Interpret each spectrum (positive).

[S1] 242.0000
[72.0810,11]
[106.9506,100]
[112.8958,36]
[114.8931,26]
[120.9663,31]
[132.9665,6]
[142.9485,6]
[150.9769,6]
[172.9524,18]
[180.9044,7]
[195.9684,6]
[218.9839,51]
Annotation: Likely inorganic or metal-containing ion. Confidence 0.80. Eluted at 15 s.

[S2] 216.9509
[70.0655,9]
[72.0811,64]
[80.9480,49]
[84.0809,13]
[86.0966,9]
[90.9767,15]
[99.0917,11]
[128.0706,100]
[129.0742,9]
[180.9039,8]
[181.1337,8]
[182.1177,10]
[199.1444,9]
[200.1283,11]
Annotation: Likely inorganic or metal-containing ion. This scan alone may not settle the call. Confidence 0.78. Eluted at 15 s.

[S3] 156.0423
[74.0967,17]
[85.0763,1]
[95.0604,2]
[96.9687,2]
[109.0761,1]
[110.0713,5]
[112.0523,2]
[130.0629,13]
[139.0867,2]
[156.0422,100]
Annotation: Likely inorganic or metal-containing ion. This scan alone may not settle the call. Confidence 0.78. Eluted at 15 s.

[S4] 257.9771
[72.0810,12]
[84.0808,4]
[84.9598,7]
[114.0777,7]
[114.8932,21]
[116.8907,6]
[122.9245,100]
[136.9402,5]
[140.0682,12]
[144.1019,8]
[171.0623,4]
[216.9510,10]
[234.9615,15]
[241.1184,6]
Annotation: Likely inorganic or metal-containing ion. Confidence 0.80. Eluted at 16 s.

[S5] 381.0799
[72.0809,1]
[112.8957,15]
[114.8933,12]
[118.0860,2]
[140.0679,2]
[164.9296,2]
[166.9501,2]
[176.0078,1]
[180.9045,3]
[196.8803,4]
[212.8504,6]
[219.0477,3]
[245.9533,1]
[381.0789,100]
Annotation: Likely inorganic or metal-containing ion. Confidence 0.80. Eluted at 16 s.

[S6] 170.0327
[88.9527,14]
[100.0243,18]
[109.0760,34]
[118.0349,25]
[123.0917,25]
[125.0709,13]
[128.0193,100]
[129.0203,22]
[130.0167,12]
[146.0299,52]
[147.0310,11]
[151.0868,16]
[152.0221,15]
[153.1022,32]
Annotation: The ion is C4H9KN3O2+. Another ion of the same compound would help confirm this. Much of the strong signal is not assigned to this ion. Eluted at 17 s.

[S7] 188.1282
[55.0547,16] = C4H7+
[70.0654,23] = C4H8N+
[72.0810,63] = C4H10N+
[84.0809,30] = C5H10N+
[88.0757,56] = C4H10NO+
[100.0757,57] = C5H10NO+ loss of C4H8O2
[101.0597,53] = C5H9O2+ loss of C4H9NO
[112.0757,19] = C6H10NO+ loss of C3H8O2
[114.0914,28] = C6H12NO+ loss of C3H6O2
[130.0863,37] = C6H12NO2+ loss of C3H6O
[152.1070,27] = C9H14NO+ loss of 2 H2O
[170.1175,78] = C9H16NO2+ loss of H2O
[171.1492,63]
[188.1281,100] = C9H18NO3+ precursor
Annotation: Likely formula C9H17NO3 ([M+H]+, ion C9H18NO3+). Confidence 0.73. Eluted at 17 s.

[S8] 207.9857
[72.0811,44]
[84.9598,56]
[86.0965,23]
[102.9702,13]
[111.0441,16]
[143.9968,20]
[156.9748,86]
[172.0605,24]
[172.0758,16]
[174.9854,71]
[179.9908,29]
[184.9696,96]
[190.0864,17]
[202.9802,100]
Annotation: Likely inorganic or metal-containing ion. Confidence 0.80. Eluted at 17 s.

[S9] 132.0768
[72.0810,10]
[86.0965,12]
[90.0550,100] = C3H8NO2+ loss of CH2N2
[114.0913,17]
[132.0767,59] = C4H10N3O2+ precursor
Annotation: [M+H]+ of C4H9N3O2, probably Creatine, CN(CC(=O)O)C(=N)N. Class: Carboxylic acids and derivatives. Confidence 0.81. Eluted at 17 s.
Candidates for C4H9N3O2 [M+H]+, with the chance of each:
Creatine, CN(CC(=O)O)C(=N)N, p=0.81
none of these, p=0.19

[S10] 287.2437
[100.0757,100] = C5H10NO+ from *CCCNC(C)=O
[171.1492,93] = C9H19N2O+ from *CCCCNCCCNC(C)=O
[172.1528,4]
[269.2331,4] = C14H29N4O+ loss of H2O
[287.2437,21] = C14H31N4O2+ precursor
Annotation: [M+H]+ of C14H30N4O2, probably N1,N12-Diacetylspermine, CC(=O)NCCCNCCCCNCCCNC(C)=O. Class: Carboximidic acids and derivatives. Confidence 0.73. Eluted at 18 s.
Candidates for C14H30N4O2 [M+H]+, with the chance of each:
N1,N12-Diacetylspermine, CC(=O)NCCCNCCCCNCCCNC(C)=O, p=0.73
none of these, p=0.27

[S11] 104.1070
[56.9653,2]
[58.0656,5] = C3H8N+ loss of C2H6O
[60.0812,18] = C3H10N+ loss of C2H4O
[60.9581,2]
[69.0338,3]
[71.0294,1]
[74.0603,1] = C3H8NO+ loss of C2H6
[80.0345,2]
[84.9598,1]
[86.0601,5]
[86.0965,6] = C5H12N+ loss of H2O
[87.0441,10]
[100.0243,2]
[104.1070,100] = C5H14NO+ precursor
Annotation: The ion is C5H14NO+. This scan alone may not settle the call. Confidence 0.98. Eluted at 18 s.

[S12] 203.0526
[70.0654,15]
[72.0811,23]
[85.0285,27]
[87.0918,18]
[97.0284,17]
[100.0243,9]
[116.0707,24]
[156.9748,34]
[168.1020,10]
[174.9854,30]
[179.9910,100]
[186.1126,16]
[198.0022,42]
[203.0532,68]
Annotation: Not annotated. Eluted at 18 s.

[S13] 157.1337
[70.0654,37] = C4H8N+ loss of C4H9NO
[72.0810,20] = C4H10N+ loss of C4H7NO
[84.9598,67]
[86.0602,27] = C4H8NO+ loss of C4H9N
[86.0839,56]
[95.0604,44] = C5H7N2+ loss of C3H10O
[96.0808,38] = C6H10N+ loss of C2H7NO
[98.0965,23] = C6H12N+ loss of C2H5NO
[109.0761,27] = C6H9N2+ loss of C2H8O
[110.0714,56]
[139.0866,73]
[139.1229,70] = C8H15N2+ loss of H2O
[140.1070,100] = C8H14NO+ loss of NH3
[157.1336,46] = C8H17N2O+ precursor
Annotation: Likely formula C8H16N2O ([M+H]+, ion C8H17N2O+). Confidence 0.74. Eluted at 18 s.

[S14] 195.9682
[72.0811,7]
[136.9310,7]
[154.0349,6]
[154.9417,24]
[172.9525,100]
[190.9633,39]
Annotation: Likely inorganic or metal-containing ion. Confidence 0.80. Eluted at 18 s.

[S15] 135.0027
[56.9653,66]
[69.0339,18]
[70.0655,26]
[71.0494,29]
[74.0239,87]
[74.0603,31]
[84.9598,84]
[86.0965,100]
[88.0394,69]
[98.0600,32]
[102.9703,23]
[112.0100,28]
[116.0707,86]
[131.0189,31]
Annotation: Not annotated. Eluted at 19 s.

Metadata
Source: Homo sapiens
Acquired on: Q Exactive
Preparation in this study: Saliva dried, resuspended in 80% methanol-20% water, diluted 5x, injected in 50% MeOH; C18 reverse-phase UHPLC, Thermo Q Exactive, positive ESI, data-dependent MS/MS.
Time: 10:00 h
Material: saliva
Extract: 80% methanol
Dataset: SEED - Saliva Dataset
Accession: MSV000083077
